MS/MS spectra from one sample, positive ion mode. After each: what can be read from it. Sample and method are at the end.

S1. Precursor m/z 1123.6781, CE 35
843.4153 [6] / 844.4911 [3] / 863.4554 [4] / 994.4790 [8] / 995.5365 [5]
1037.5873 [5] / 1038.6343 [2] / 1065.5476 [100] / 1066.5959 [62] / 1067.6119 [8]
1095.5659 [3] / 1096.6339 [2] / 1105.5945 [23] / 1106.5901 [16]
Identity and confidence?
Ion formula probably C60H92N8NaO11+. This scan alone may not settle the call. Much of the strong signal is not assigned to this ion. tR 3377 s.

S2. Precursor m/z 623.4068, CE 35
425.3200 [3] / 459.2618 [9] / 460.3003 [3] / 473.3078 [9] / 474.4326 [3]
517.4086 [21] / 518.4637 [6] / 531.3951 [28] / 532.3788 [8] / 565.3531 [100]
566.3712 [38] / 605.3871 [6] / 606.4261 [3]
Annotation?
Ion formula probably C40H56NaO4+. This scan alone may not settle the call. Much of the strong signal is not assigned to this ion. tR 3378 s.

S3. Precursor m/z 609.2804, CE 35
174.1150 [2] / 195.0512 [15] = C6H11O7+ / 224.2468 [2] / 236.2332 [7] / 348.1395 [3]
365.2191 [13] / 368.2492 [10] / 380.2742 [2] / 395.2714 [3] / 396.4824 [11]
397.2414 [91] / 434.2048 [3] / 436.2437 [11] / 448.2368 [100] / 577.2606 [26]
591.3223 [3] / 592.3376 [2]
What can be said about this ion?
[M+H]+ of C33H40N2O9; best candidate, uncertain: Reserpine, COC(=O)C1C2CC3c4[nH]c5cc(OC)ccc5c4CCN3CC2CC(OC(=O)c2cc(OC)c(OC)c(OC)c2)C1OC. This scan alone may not settle the call. Estimated probability 0.50. tR 3378 s.
Candidates for C33H40N2O9 [M+H]+, with the chance of each: Reserpine, COC(=O)C1C2CC3c4[nH]c5cc(OC)ccc5c4CCN3CC2CC(OC(=O)c2cc(OC)c(OC)c(OC)c2)C1OC 50% | Methoserpidine, COC(=O)C1C2CC3c4[nH]c5ccc(OC)cc5c4CCN3CC2CC(OC(=O)c2cc(OC)c(OC)c(OC)c2)C1OC 15% | COC(=O)C1=C(OC)C(OC(=O)c2cc(OC)c(OC)c(OC)c2)CC2CN3CCC4c5ccc(OC)cc5NC4C3CC12 3% | none of these 32%

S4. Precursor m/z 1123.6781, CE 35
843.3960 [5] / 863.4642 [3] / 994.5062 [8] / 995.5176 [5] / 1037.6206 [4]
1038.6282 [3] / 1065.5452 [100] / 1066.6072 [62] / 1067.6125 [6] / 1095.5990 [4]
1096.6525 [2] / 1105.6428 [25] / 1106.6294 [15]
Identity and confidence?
Ion formula probably C60H92N8NaO11+. This scan alone may not settle the call. tR 3379 s.

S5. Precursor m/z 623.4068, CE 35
425.2997 [3] / 459.3226 [8] / 460.3749 [3] / 473.3890 [10] / 474.4155 [3]
517.3622 [21] = C33H50NaO3+ (C7H6O lost) / 518.3826 [6] / 531.3463 [26] / 532.4694 [8] / 565.4026 [100]
566.3876 [34] / 605.4189 [8] / 606.3807 [3]
Annotation?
C40H56NaO4+; most likely C40H56O4 as [M+Na]+. No structure assigned. Class: Prenol lipids. This scan alone may not settle the call. Estimated probability 0.84. tR 3379 s.
Candidates for C40H56O4 [M+Na]+, with the chance of each: 9'-cis-neoxanthin, CC(C=C=C1C(C)(C)CC(O)CC1(C)O)=CC=CC(C)=CC=CC=C(C)C=CC=C(C)C=CC12OC1(C)CC(O)CC2(C)C 10% | CC(=O)CC(O)CC(C)=C(C)CC(=O)C(C)=CC=CC(C)=CC=CC=C(C)C=CC=C(C)C=CC1=C(C)CC(O)CC1(C)C (in silico) 4% | capsorubin, CC(C=CC=C(C)C=CC(=O)C1(C)CC(O)CC1(C)C)=CC=CC=C(C)C=CC=C(C)C=CC(=O)C1(C)CC(O)CC1(C)C 3% | none of these 83%

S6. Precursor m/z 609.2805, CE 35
174.1448 [2] / 195.0911 [14] = C13H11N2+ / 236.1908 [8] / 336.2897 [2] / 365.1827 [15]
368.2457 [12] / 395.1792 [2] / 397.1698 [100] / 434.2073 [4] / 436.2978 [12]
448.2378 [98] / 577.2176 [23] / 591.2676 [2] / 592.3062 [3]
Identity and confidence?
[M+H]+ of C33H40N2O9; best candidate, uncertain: Reserpine, COC(=O)C1C2CC3c4[nH]c5cc(OC)ccc5c4CCN3CC2CC(OC(=O)c2cc(OC)c(OC)c(OC)c2)C1OC. This scan alone may not settle the call. Estimated probability 0.51. tR 3379 s.
Candidates for C33H40N2O9 [M+H]+, with the chance of each: Reserpine, COC(=O)C1C2CC3c4[nH]c5cc(OC)ccc5c4CCN3CC2CC(OC(=O)c2cc(OC)c(OC)c(OC)c2)C1OC 51% | Methoserpidine, COC(=O)C1C2CC3c4[nH]c5ccc(OC)cc5c4CCN3CC2CC(OC(=O)c2cc(OC)c(OC)c(OC)c2)C1OC 9% | none of these 40%

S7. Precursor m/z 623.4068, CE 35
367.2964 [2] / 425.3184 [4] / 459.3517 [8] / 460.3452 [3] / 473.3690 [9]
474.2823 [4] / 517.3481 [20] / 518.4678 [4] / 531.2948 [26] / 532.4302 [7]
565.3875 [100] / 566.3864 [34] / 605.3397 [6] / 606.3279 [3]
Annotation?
Ion formula probably C40H56NaO4+. This scan alone may not settle the call. Much of the strong signal is not assigned to this ion. tR 3381 s.

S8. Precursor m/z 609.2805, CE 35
174.1307 [2] / 195.0513 [13] = C6H11O7+ / 224.1999 [2] / 236.1636 [8] = C14H22NO2+ / 336.1710 [3]
348.2869 [2] / 365.1807 [12] = C16H29O9+ / 368.2623 [10] / 395.3657 [3] / 397.1882 [100]
434.1685 [3] / 436.1653 [14] / 448.2446 [94] / 577.4034 [21] / 591.3706 [3]
What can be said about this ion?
[M+H]+ of C33H40N2O9; best candidate, uncertain: Reserpine, COC(=O)C1C2CC3c4[nH]c5cc(OC)ccc5c4CCN3CC2CC(OC(=O)c2cc(OC)c(OC)c(OC)c2)C1OC. This scan alone may not settle the call. Estimated probability 0.52. tR 3381 s.
Candidates for C33H40N2O9 [M+H]+, with the chance of each: Reserpine, COC(=O)C1C2CC3c4[nH]c5cc(OC)ccc5c4CCN3CC2CC(OC(=O)c2cc(OC)c(OC)c(OC)c2)C1OC 52% | Methoserpidine, COC(=O)C1C2CC3c4[nH]c5ccc(OC)cc5c4CCN3CC2CC(OC(=O)c2cc(OC)c(OC)c(OC)c2)C1OC 9% | none of these 39%

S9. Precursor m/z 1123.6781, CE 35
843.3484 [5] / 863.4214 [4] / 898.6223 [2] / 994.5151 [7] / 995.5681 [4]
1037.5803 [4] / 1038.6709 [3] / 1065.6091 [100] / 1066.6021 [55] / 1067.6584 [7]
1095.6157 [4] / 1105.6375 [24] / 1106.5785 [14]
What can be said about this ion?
[M+Na]+ of C60H92N8O11; a weak lead is Aureobasidin A, CCC(C)C1NC(=O)C2CCCN2C(=O)C(Cc2ccccc2)N(C)C(=O)C(Cc2ccccc2)NC(=O)C(C(C)C)N(C)C(=O)C(C(C)CC)OC(=O)C(C(C)(C)O)N(C)C(=O)C(CC(C)C)NC(=O)C(C(C)C)N(C)C1=O or something close to it. This scan alone may not settle the call. Estimated probability 0.67. tR 3382 s.
Candidates for C60H92N8O11 [M+Na]+, with the chance of each: Aureobasidin A, CCC(C)C1NC(=O)C2CCCN2C(=O)C(Cc2ccccc2)N(C)C(=O)C(Cc2ccccc2)NC(=O)C(C(C)C)N(C)C(=O)C(C(C)CC)OC(=O)C(C(C)(C)O)N(C)C(=O)C(CC(C)C)NC(=O)C(C(C)C)N(C)C1=O 14% | none of these 86%

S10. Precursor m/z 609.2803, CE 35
174.1732 [2] / 195.0719 [14] / 224.2141 [2] / 236.2375 [6] = C16H30N+ / 365.3311 [11]
368.1799 [10] / 395.2913 [3] / 397.1776 [94] / 434.1959 [3] / 436.1207 [11]
448.2056 [100] / 577.2775 [22] / 591.2247 [2] / 592.2982 [2]
Annotation?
[M+H]+ of C33H40N2O9, probably Reserpine, COC(=O)C1C2CC3c4[nH]c5cc(OC)ccc5c4CCN3CC2CC(OC(=O)c2cc(OC)c(OC)c(OC)c2)C1OC. This scan alone may not settle the call. Estimated probability 0.84. tR 3382 s.
Candidates for C33H40N2O9 [M+H]+, with the chance of each: Reserpine, COC(=O)C1C2CC3c4[nH]c5cc(OC)ccc5c4CCN3CC2CC(OC(=O)c2cc(OC)c(OC)c(OC)c2)C1OC 84% | Methoserpidine, COC(=O)C1C2CC3c4[nH]c5ccc(OC)cc5c4CCN3CC2CC(OC(=O)c2cc(OC)c(OC)c(OC)c2)C1OC 3% | none of these 13%

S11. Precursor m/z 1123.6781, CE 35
843.4050 [4] / 863.4009 [3] / 898.4652 [2] / 994.5231 [9] = C52H73N7NaO11+ (C8H19N lost) / 995.5698 [4]
1037.5961 [4] / 1038.6042 [3] / 1065.0520 [6] / 1065.6584 [100] / 1066.5850 [58]
1067.6846 [10] / 1095.6787 [3] / 1105.5894 [21] / 1106.6294 [17] / 1107.6987 [3]
Best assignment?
[M+Na]+ of C60H92N8O11; a weak lead is Aureobasidin A, CCC(C)C1NC(=O)C2CCCN2C(=O)C(Cc2ccccc2)N(C)C(=O)C(Cc2ccccc2)NC(=O)C(C(C)C)N(C)C(=O)C(C(C)CC)OC(=O)C(C(C)(C)O)N(C)C(=O)C(CC(C)C)NC(=O)C(C(C)C)N(C)C1=O or something close to it. This scan alone may not settle the call. Estimated probability 0.67. tR 3383 s.
Candidates for C60H92N8O11 [M+Na]+, with the chance of each: Aureobasidin A, CCC(C)C1NC(=O)C2CCCN2C(=O)C(Cc2ccccc2)N(C)C(=O)C(Cc2ccccc2)NC(=O)C(C(C)C)N(C)C(=O)C(C(C)CC)OC(=O)C(C(C)(C)O)N(C)C(=O)C(CC(C)C)NC(=O)C(C(C)C)N(C)C1=O 14% | none of these 86%

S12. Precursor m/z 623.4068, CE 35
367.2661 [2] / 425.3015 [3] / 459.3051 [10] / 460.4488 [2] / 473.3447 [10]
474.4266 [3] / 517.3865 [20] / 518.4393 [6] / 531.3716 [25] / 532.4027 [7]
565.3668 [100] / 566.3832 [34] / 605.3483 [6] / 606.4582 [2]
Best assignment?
Ion formula probably C40H56NaO4+. This scan alone may not settle the call. tR 3384 s.

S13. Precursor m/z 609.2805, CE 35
174.0599 [3] / 195.0760 [14] = C9H11N2O3+ / 224.1866 [2] / 236.1095 [8] / 348.3719 [2]
365.2617 [13] / 368.2658 [10] / 395.2531 [3] / 397.1877 [100] / 434.2706 [2]
436.2192 [12] / 448.2250 [95] = C31H30NO2+ (C2H11NO7 lost) / 577.2582 [23] = C32H37N2O8+ (CH4O lost) / 592.2360 [3]
What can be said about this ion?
[M+H]+ of C33H40N2O9; best candidate, uncertain: Reserpine, COC(=O)C1C2CC3c4[nH]c5cc(OC)ccc5c4CCN3CC2CC(OC(=O)c2cc(OC)c(OC)c(OC)c2)C1OC. This scan alone may not settle the call. Estimated probability 0.51. tR 3384 s.
Candidates for C33H40N2O9 [M+H]+, with the chance of each: Reserpine, COC(=O)C1C2CC3c4[nH]c5cc(OC)ccc5c4CCN3CC2CC(OC(=O)c2cc(OC)c(OC)c(OC)c2)C1OC 51% | Methoserpidine, COC(=O)C1C2CC3c4[nH]c5ccc(OC)cc5c4CCN3CC2CC(OC(=O)c2cc(OC)c(OC)c(OC)c2)C1OC 10% | none of these 39%

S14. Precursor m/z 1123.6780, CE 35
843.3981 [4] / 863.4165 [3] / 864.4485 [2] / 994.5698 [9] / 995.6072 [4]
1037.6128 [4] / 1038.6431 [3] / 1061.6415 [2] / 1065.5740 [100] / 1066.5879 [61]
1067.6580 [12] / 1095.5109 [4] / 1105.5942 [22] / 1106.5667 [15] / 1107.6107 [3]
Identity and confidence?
Ion formula probably C60H92N8NaO11+. This scan alone may not settle the call. Much of the strong signal is not assigned to this ion. tR 3385 s.

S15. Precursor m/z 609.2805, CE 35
174.0788 [3] / 192.1343 [2] / 195.0708 [14] / 224.1414 [2] / 236.2091 [8]
336.3017 [2] / 348.3224 [2] / 365.2754 [13] / 368.2118 [11] / 395.2556 [3]
396.2712 [7] / 397.2849 [96] = C25H37N2O2+ / 434.2286 [3] / 436.1102 [15] / 448.2470 [100] = C28H34NO4+ (C5H7NO5 lost)
577.2849 [25] / 591.2722 [3] / 592.2662 [3]
Best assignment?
[M+H]+ of C33H40N2O9; best candidate, uncertain: Reserpine, COC(=O)C1C2CC3c4[nH]c5cc(OC)ccc5c4CCN3CC2CC(OC(=O)c2cc(OC)c(OC)c(OC)c2)C1OC. This scan alone may not settle the call. Estimated probability 0.51. tR 3385 s.
Candidates for C33H40N2O9 [M+H]+, with the chance of each: Reserpine, COC(=O)C1C2CC3c4[nH]c5cc(OC)ccc5c4CCN3CC2CC(OC(=O)c2cc(OC)c(OC)c(OC)c2)C1OC 51% | Methoserpidine, COC(=O)C1C2CC3c4[nH]c5ccc(OC)cc5c4CCN3CC2CC(OC(=O)c2cc(OC)c(OC)c(OC)c2)C1OC 9% | none of these 40%

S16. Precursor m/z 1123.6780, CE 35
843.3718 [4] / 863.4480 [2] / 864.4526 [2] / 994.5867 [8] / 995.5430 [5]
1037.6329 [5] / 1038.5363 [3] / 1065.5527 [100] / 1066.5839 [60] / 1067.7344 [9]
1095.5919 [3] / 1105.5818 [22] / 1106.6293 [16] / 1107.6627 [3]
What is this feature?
Ion formula probably C60H92N8NaO11+. This scan alone may not settle the call. Much of the strong signal is not assigned to this ion. tR 3386 s.

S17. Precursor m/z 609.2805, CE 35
174.1461 [3] / 192.1290 [2] / 195.1044 [15] / 224.1291 [3] / 236.1301 [8]
336.2514 [3] / 365.2142 [12] / 368.2330 [11] / 395.3077 [3] / 396.4009 [10]
397.2686 [98] / 434.2979 [3] / 436.1163 [13] / 448.2462 [100] = C28H34NO4+ (C5H7NO5 lost) / 577.2540 [25] = C32H37N2O8+ (CH4O lost)
591.2753 [3] / 592.2725 [2]
What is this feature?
[M+H]+ of C33H40N2O9; best candidate, uncertain: Reserpine, COC(=O)C1C2CC3c4[nH]c5cc(OC)ccc5c4CCN3CC2CC(OC(=O)c2cc(OC)c(OC)c(OC)c2)C1OC. This scan alone may not settle the call. Estimated probability 0.51. tR 3387 s.
Candidates for C33H40N2O9 [M+H]+, with the chance of each: Reserpine, COC(=O)C1C2CC3c4[nH]c5cc(OC)ccc5c4CCN3CC2CC(OC(=O)c2cc(OC)c(OC)c(OC)c2)C1OC 51% | Methoserpidine, COC(=O)C1C2CC3c4[nH]c5ccc(OC)cc5c4CCN3CC2CC(OC(=O)c2cc(OC)c(OC)c(OC)c2)C1OC 9% | none of these 40%

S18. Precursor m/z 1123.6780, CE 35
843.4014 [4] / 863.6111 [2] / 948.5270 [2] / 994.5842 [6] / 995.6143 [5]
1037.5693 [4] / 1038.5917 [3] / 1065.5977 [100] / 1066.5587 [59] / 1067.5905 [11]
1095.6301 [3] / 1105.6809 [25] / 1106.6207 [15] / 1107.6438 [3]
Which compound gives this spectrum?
Ion formula probably C60H92N8NaO11+. This scan alone may not settle the call. tR 3388 s.

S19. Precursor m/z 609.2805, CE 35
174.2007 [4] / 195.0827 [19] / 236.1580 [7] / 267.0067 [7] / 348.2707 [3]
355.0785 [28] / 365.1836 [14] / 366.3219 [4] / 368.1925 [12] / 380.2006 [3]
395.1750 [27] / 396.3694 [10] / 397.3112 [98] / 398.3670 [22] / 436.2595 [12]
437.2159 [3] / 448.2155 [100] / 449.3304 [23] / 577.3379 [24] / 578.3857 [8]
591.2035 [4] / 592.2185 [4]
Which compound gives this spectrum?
Ion formula probably C33H41N2O9+. This scan alone may not settle the call. tR 3388 s.

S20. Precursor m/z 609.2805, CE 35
174.0891 [2] / 195.0640 [18] = C10H11O4+ / 224.0470 [3] / 236.1359 [9] / 267.0349 [6]
281.1920 [3] / 355.1104 [28] = C15H19N2O8+ / 363.3162 [3] / 365.1591 [15] / 366.3604 [5]
368.1409 [11] / 395.2446 [25] / 397.1700 [100] / 398.2133 [22] = C27H28NO2+ / 434.2208 [3]
436.1490 [13] / 437.2480 [2] / 448.1759 [92] = C26H26NO6+ (C7H15NO3 lost) / 449.2698 [22] = C29H37O4+ (C4H4N2O5 lost) / 577.2441 [22]
578.2751 [7] / 592.2775 [3]
Annotation?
[M+H]+ of C33H40N2O9; best candidate, uncertain: Reserpine, COC(=O)C1C2CC3c4[nH]c5cc(OC)ccc5c4CCN3CC2CC(OC(=O)c2cc(OC)c(OC)c(OC)c2)C1OC. This scan alone may not settle the call. Estimated probability 0.51. tR 3390 s.
Candidates for C33H40N2O9 [M+H]+, with the chance of each: Reserpine, COC(=O)C1C2CC3c4[nH]c5cc(OC)ccc5c4CCN3CC2CC(OC(=O)c2cc(OC)c(OC)c(OC)c2)C1OC 51% | Methoserpidine, COC(=O)C1C2CC3c4[nH]c5ccc(OC)cc5c4CCN3CC2CC(OC(=O)c2cc(OC)c(OC)c(OC)c2)C1OC 10% | none of these 39%

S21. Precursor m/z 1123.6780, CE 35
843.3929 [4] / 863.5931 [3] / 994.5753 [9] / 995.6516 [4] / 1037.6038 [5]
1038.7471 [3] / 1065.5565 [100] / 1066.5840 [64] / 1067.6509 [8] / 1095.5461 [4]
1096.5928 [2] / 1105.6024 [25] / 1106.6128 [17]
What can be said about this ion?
Ion formula probably C60H92N8NaO11+. This scan alone may not settle the call. Much of the strong signal is not assigned to this ion. tR 3391 s.

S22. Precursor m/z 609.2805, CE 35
174.1104 [3] / 195.1229 [16] = C8H19O5+ / 236.1911 [8] / 266.9508 [7] / 281.1412 [3]
355.0216 [28] / 363.2102 [2] / 365.2794 [11] / 366.2621 [3] / 368.2651 [11]
369.2849 [2] / 395.2671 [23] = C25H35N2O2+ / 397.1705 [100] / 398.2538 [19] / 434.1946 [2]
436.0118 [12] / 448.2425 [90] / 449.2177 [19] = C24H33O8+ (C9H8N2O lost) / 577.2068 [19] / 578.2299 [7]
591.3501 [3] / 592.2355 [3]
What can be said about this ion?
[M+H]+ of C33H40N2O9; best candidate, uncertain: Reserpine, COC(=O)C1C2CC3c4[nH]c5cc(OC)ccc5c4CCN3CC2CC(OC(=O)c2cc(OC)c(OC)c(OC)c2)C1OC. This scan alone may not settle the call. Estimated probability 0.51. tR 3391 s.
Candidates for C33H40N2O9 [M+H]+, with the chance of each: Reserpine, COC(=O)C1C2CC3c4[nH]c5cc(OC)ccc5c4CCN3CC2CC(OC(=O)c2cc(OC)c(OC)c(OC)c2)C1OC 51% | Methoserpidine, COC(=O)C1C2CC3c4[nH]c5ccc(OC)cc5c4CCN3CC2CC(OC(=O)c2cc(OC)c(OC)c(OC)c2)C1OC 18% | none of these 31%

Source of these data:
Organism listed for the study: Cucurbita maxima
Mass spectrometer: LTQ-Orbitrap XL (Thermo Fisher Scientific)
Sample: treatment: boiled; tissue: fruit; isolate: KDRI2022_SE67_CM0001
Data set: LC-MS analysis of boiled squash
